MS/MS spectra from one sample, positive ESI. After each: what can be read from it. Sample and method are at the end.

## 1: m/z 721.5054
tall (> 40 %):
59.0614 [C2H7N2+]
short (≤ 10 %):
184.0733 [C5H15NO4P+]
Best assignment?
Ion formula probably C44H70N2O4P+. This ion alone may not settle the call. Retention time: 181 s. Energy setting: 30.

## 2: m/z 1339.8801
tall (> 40 %):
264.2683 [C18H34N+]
medium (10–40 %):
126.0552 [C6H8NO2+]; 204.0867 [C8H14NO5+]; 282.2790 [C18H36NO+]; 632.6338
short (≤ 10 %):
138.0549 [C7H8NO2+]; 144.0655 [C6H10NO3+]; 168.0657; 186.0760 [C8H12NO4+]; 252.2686 [C17H34N+]; 614.6227
Which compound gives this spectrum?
Tentatively GA1 d18:1/24:0, CCCCCCCCCCCCCC=CC(O)C(COC1OC(CO)C(OC2OC(CO)C(OC3OC(CO)C(O)C(OC4OC(CO)C(O)C(O)C4O)C3NC(C)=O)C(O)C2O)C(O)C1O)NC(=O)CCCCCCCCCCCCCCCCCCCCCCC or a related isomer (C68H126N2O23, [M+H]+). Class: Sphingolipids. Retention time: 182 s. Energy setting: 30.
Chance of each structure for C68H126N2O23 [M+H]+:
Gb4Cer d18:1/24:0, CCCCCCCCCCCCCC=CC(O)C(COC1OC(CO)C(OC2OC(CO)C(OC3OC(CO)C(O)C(OC4OC(CO)C(O)C(O)C4NC(C)=O)C3O)C(O)C2O)C(O)C1O)NC(=O)CCCCCCCCCCCCCCCCCCCCCCC: 0.09
GA1 d18:1/24:0, CCCCCCCCCCCCCC=CC(O)C(COC1OC(CO)C(OC2OC(CO)C(OC3OC(CO)C(O)C(OC4OC(CO)C(O)C(O)C4O)C3NC(C)=O)C(O)C2O)C(O)C1O)NC(=O)CCCCCCCCCCCCCCCCCCCCCCC: 0.03
other: 0.88

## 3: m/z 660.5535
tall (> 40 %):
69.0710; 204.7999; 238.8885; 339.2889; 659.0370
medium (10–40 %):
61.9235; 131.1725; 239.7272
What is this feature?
Composition C39H75NNaO5+; not identified further. This ion alone may not settle the call. Some main peaks are unassigned, so the spectrum may be mixed. Retention time: 183 s. Energy setting: 30.

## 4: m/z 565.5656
tall (> 40 %):
282.2790 [C18H36NO+]; 310.3102 [C20H40NO+]
medium (10–40 %):
281.2951 [C18H37N2+]; 299.3055 [C18H39N2O+]; 309.3263 [C20H41N2+]; 327.3370 [C20H43N2O+]
short (≤ 10 %):
565.5651 [C36H73N2O2+ (precursor)]
Annotation?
[M+H]+ of C36H72N2O2; probably N-[2-(hexadecanoylamino)ethyl]octadecanamide, CCCCCCCCCCCCCCCCCC(=O)NCCNC(=O)CCCCCCCCCCCCCCC or a near isomer. Class: Fatty Acyls. Retention time: 184 s. Energy setting: 30.
Chance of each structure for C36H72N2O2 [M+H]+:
N-[2-(hexadecanoylamino)ethyl]octadecanamide, CCCCCCCCCCCCCCCCCC(=O)NCCNC(=O)CCCCCCCCCCCCCCC: 0.73
other: 0.27

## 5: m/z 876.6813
tall (> 40 %):
184.0734 [C5H15NO4P+]
short (≤ 10 %):
86.0972 [C5H12N+]; 125.0000
Best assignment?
Probably PC O-44:6, C52H94NO7P, as [M+H]+. Retention time: 184 s. Energy setting: 30.

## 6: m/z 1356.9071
tall (> 40 %):
264.2689 [C18H34N+]
medium (10–40 %):
126.0552 [C6H8NO2+]; 138.0548 [C7H8NO2+]; 204.0866 [C8H14NO5+]; 252.2677; 282.2792 [C18H36NO+]; 632.6281
short (≤ 10 %):
94.0038 [C3N3O+]; 102.9739; 147.0672; 186.0766 [C8H12NO4+]; 233.1886; 237.1991; 265.2711; 367.7509; 453.7257; 1061.4369; 1143.3336; 1155.0808
What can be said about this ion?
Tentatively CCCCCCCCCCCCCC=CC(O)C(COC1OC(CO)C(OC2OC(CO)C(O)C(OC3OC(CO)C(OC4OC(CO)C(O)C(O)C4O)C(O)C3NC(C)=O)C2O)C(O)C1O)NC(=O)CCCCCCCCCCCCCCCCCCCCCCC or a related isomer (C68H126N2O23, [M+NH4]+). Retention time: 185 s. Energy setting: 30.

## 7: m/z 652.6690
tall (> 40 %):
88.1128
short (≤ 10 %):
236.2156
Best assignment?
Candidate ion formulas, none certain: C41H86N3O2+ 0.08. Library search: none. Retention time: 185 s. Energy setting: 30.

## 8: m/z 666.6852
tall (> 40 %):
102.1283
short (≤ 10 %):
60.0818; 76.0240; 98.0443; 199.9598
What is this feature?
Candidate ion formulas, none certain: C42H88N3O2+ 0.18. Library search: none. Retention time: 186 s. Energy setting: 30.

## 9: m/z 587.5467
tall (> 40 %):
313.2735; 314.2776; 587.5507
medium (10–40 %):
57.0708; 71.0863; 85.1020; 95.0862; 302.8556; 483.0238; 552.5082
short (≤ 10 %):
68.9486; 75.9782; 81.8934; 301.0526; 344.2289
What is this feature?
Composition C36H72N2NaO2+; not identified further. This ion alone may not settle the call. Retention time: 186 s. Energy setting: 30.

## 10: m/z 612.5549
tall (> 40 %):
313.2735 [C19H37O3+]; 314.2768; 339.2890 [C21H39O3+]; 340.2926; 578.5219
medium (10–40 %):
57.0709 [C4H9+]; 67.0552 [C5H7+]; 69.0708 [C5H9+]; 71.0864 [C5H11+]; 81.0707 [C6H9+]; 83.0863 [C6H11+]; 85.1018 [C6H13+]; 95.0862 [C7H11+]; 97.1018 [C7H13+]; 109.1016 [C8H13+]; 121.1015 [C9H13+]; 123.1170 [C9H15+]
short (≤ 10 %):
93.0705 [C7H9+]; 96.0896; 111.1171 [C8H15+]; 135.1168 [C10H15+]; 239.2372 [C16H31O+]
Identity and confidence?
Composition C37H74NO5+; not identified further. Retention time: 187 s. Energy setting: 30.

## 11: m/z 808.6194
tall (> 40 %):
67.0552 [C5H7+]; 81.0707 [C6H9+]; 95.0862 [C7H11+]; 184.0734 [C5H15NO4P+]; 389.3055 [C25H41O3+]; 417.3361 [C27H45O3+]
medium (10–40 %):
69.0706 [C5H9+]; 79.0550 [C6H7+]; 83.0863 [C6H11+]; 91.0550 [C7H7+]; 93.0705 [C7H9+]; 105.0706 [C8H9+]; 107.0860 [C8H11+]; 109.1016 [C8H13+]; 119.0857 [C9H11+]; 121.1014 [C9H13+]; 131.0857 [C10H11+]; 133.1013 [C10H13+]; 135.1168 [C10H15+]; 294.3146; 392.2912; 420.3250 [C22H47NO4P+]
What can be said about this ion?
Composition C47H87NO7P+; not identified further. Class: Glycerophospholipids. This scan alone may not settle the call. Retention time: 187 s. Energy setting: 30.

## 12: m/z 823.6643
tall (> 40 %):
640.6009 [C41H79NNaO2+]; 764.5942 [C43H84NNaO6P+ (C3H9N lost)]
medium (10–40 %):
86.0972 [C5H12N+]; 146.9817; 184.0729
short (≤ 10 %):
116.0358; 164.1588; 166.1437; 214.0558; 233.0102; 305.2274 [C23H29+]; 399.8613
Identity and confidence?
Ion C46H93N2NaO6P+, likely [M+Na]+ of C46H93N2O6P; structure open. Retention time: 187 s. Energy setting: 30.

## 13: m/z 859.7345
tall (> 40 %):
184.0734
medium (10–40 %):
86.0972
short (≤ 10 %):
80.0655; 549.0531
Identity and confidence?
Probably PC O-42:1, C50H100NO7P, as [M+H]+. The selected precursor is its M+1 isotope peak. Retention time: 188 s. Energy setting: 30.

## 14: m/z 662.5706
tall (> 40 %):
341.3047 [C21H41O3+]
medium (10–40 %):
57.0708 [C4H9+]; 67.0551 [C5H7+]; 71.0862 [C5H11+]; 81.0705 [C6H9+]; 85.1019 [C6H13+]; 95.0862 [C7H11+]; 109.1015 [C8H13+]; 119.0851 [C9H11+]; 133.1005; 147.1172 [C11H15+]; 203.1792; 269.2280 [C20H29+]; 287.2364
short (≤ 10 %):
105.0705 [C8H9+]; 146.0762; 217.9556; 257.0498; 284.9577; 315.8307
Annotation?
Ion formula probably C41H76NO5+. Retention time: 189 s. Energy setting: 30.

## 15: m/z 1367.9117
tall (> 40 %):
264.2686 [C18H34N+]
medium (10–40 %):
112.1475; 204.0865 [C8H14NO5+]; 292.3009 [C20H38N+]; 410.0834; 660.6625; 677.3234; 765.9342
What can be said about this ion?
Ion C70H131N2O23+, likely [M+H]+ of C70H130N2O23; structure open. Retention time: 189 s. Energy setting: 30.
Chance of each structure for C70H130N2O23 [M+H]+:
Gb4Cer d18:1/26:0, CCCCCCCCCCCCCC=CC(O)C(COC1OC(CO)C(OC2OC(CO)C(OC3OC(CO)C(O)C(OC4OC(CO)C(O)C(O)C4NC(C)=O)C3O)C(O)C2O)C(O)C1O)NC(=O)CCCCCCCCCCCCCCCCCCCCCCCCC: 0.30
iGb4Cer d18:1/26:0, CCCCCCCCCCCCCC=CC(O)C(COC1OC(CO)C(OC2OC(CO)C(O)C(OC3OC(CO)C(O)C(OC4OC(CO)C(O)C(O)C4NC(C)=O)C3O)C2O)C(O)C1O)NC(=O)CCCCCCCCCCCCCCCCCCCCCCCCC: 0.04
GA1 d18:1/26:0, CCCCCCCCCCCCCC=CC(O)C(COC1OC(CO)C(OC2OC(CO)C(OC3OC(CO)C(O)C(OC4OC(CO)C(O)C(O)C4O)C3NC(C)=O)C(O)C2O)C(O)C1O)NC(=O)CCCCCCCCCCCCCCCCCCCCCCCCC: 0.04
GA1 d20:1/24:0, CCCCCCCCCCCCCCCC=CC(O)C(COC1OC(CO)C(OC2OC(CO)C(OC3OC(CO)C(O)C(OC4OC(CO)C(O)C(O)C4O)C3NC(C)=O)C(O)C2O)C(O)C1O)NC(=O)CCCCCCCCCCCCCCCCCCCCCCC: 0.04
CCCCCCCCCCCCCC=CC(O)C(COC1OC(CO)C(OC2OC(COC3OC(CO)C(O)C(O)C3NC(C)=O)C(O)C(OC3OC(CO)C(O)C(O)C3O)C2O)C(O)C1O)NC(=O)CCCCCCCCCCCCCCCCCCCCCCCCC: 0.03
other: 0.55

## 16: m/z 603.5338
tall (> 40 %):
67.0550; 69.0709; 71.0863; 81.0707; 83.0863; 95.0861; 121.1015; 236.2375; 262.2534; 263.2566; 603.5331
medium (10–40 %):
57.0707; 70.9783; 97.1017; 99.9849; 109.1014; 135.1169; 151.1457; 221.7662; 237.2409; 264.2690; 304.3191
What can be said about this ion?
No formula scored well. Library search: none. Retention time: 189 s. Energy setting: 30.

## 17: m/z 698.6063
tall (> 40 %):
369.3511
medium (10–40 %):
71.0863 [C5H11+]; 81.0706 [C6H9+]; 95.0862 [C7H11+]; 109.1018 [C8H13+]; 121.1013 [C9H13+]; 135.1170 [C10H15+]; 147.1169 [C11H15+]; 161.1325 [C12H17+]; 175.1484 [C13H19+]; 215.1802 [C16H23+]; 225.0433; 239.0947; 243.2114 [C18H27+]; 299.0611
short (≤ 10 %):
107.0859 [C8H11+]; 123.1172 [C9H15+]; 133.1013 [C10H13+]; 149.1327 [C11H17+]; 189.1638 [C14H21+]; 229.1942; 259.2422 [C19H31+]
Annotation?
Ion C45H80NO4+, likely [M+NH4]+ of C45H76O4; structure open. Retention time: 189 s. Energy setting: 30.

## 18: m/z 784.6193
tall (> 40 %):
95.0861 [C7H11+]; 184.0735 [C5H15NO4P+]; 339.2892 [C21H39O3+]; 393.3360 [C25H45O3+]
medium (10–40 %):
57.0707 [C4H9+]; 63.9537; 67.0551 [C5H7+]; 69.0707 [C5H9+]; 71.0864 [C5H11+]; 81.0705 [C6H9+]; 83.0864 [C6H11+]; 97.1017 [C7H13+]; 109.1015 [C8H13+]; 121.1019 [C9H13+]; 214.2318; 294.3144; 337.2723; 392.2908; 446.3409 [C24H49NO4P+]; 637.0626; 691.9276
short (≤ 10 %):
93.0704 [C7H9+]
Which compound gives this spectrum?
Ion formula probably C45H87NO7P+. Class: Glycerophospholipids. Retention time: 190 s. Energy setting: 30.

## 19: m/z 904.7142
tall (> 40 %):
184.0733 [C5H15NO4P+]
short (≤ 10 %):
86.0970 [C5H12N+]; 125.0002
What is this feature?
Ion C54H99NO7P+, likely [M+H]+ of C54H98NO7P; structure open. Retention time: 190 s. Energy setting: 30.

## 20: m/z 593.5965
tall (> 40 %):
310.3102 [C20H40NO+]
medium (10–40 %):
309.3262 [C20H41N2+]; 327.3368 [C20H43N2O+]
Annotation?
[M+H]+ of C38H76N2O2; probably CCCCCCCCCCCCCCCCCC(=O)NCCNC(=O)CCCCCCCCCCCCCCCCC or a near isomer. Class: Fatty Acyls. Retention time: 191 s. Energy setting: 30.
Chance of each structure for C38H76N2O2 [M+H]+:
CCCCCCCCCCCCCCCCCC(=O)NCCNC(=O)CCCCCCCCCCCCCCCCC: 0.75
other: 0.25

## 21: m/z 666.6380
tall (> 40 %):
60.0454 [C2H6NO+]; 264.2683 [C18H34N+]; 282.2774; 300.2891; 648.6315 [C42H82NO3+ (H2O lost)]
medium (10–40 %):
50.0757; 57.0709 [C4H9+]; 59.0612; 64.0340; 64.9912; 74.0972 [C4H12N+]; 77.0964; 83.0863 [C6H11+]; 95.0864 [C7H11+]; 97.1021 [C7H13+]; 136.8697; 318.3008 [C18H40NO3+]; 404.0060; 413.8720; 475.9918
Best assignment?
A weak lead: Cer 42:1;O3, C42H83NO4, [M+H]+. Retention time: 191 s. Energy setting: 30.

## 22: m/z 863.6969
tall (> 40 %):
86.0971 [C5H12N+]; 146.9818 [C2H5NaO4P+]; 184.0734; 680.6292; 804.6194
medium (10–40 %):
86.8895; 101.0670; 101.8899; 103.9063; 642.6765
Annotation?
Ion C49H97N2NaO6P+, likely [M+Na]+ of C49H97N2O6P; structure open. Class: Sphingolipids. Retention time: 192 s. Energy setting: 30.

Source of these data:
Species: Homo sapiens
Mass spectrometer: Thermo Q Exactive Orbitrap
Sample: method: reversed-phase C18, positive mode; material: whole blood; extract: methanol; clinical group: maple syrup urine disease; sample source: Whole blood; chromatography: Reversed phase; Phenomenex Kinetex C18 (30 x 2.1mm,1.7um)
Project: Untargeted lipidomics characterization of blood samples from patients with maple syrup urine disease (MSUD) in comparison to healthy controls
